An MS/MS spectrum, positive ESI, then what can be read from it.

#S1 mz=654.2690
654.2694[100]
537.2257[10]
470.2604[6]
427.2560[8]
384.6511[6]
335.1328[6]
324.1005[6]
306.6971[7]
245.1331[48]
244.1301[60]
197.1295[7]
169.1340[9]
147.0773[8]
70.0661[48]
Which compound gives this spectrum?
By mass alone: 169.1340 C9H17N2O+, 147.0773 C5H11N2O3+. RT = 5.5 min

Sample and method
Organism or sample type: Rahnella aquatilis
Mass spectrometer: Q Exactive
Study design: Soil bacterial isolates from a citizen-science antibiotic discovery project were grown and extracted for LC-MS/MS. The dataset was used to mine non-ribosomal peptides by matching spectra to genomes. Runs are one per strain plus blanks or controls, with no treatment groups.
Preparation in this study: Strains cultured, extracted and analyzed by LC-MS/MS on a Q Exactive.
Strain: DSM 4594
Title: Tiny Earth JGI strains Batch 1
Repository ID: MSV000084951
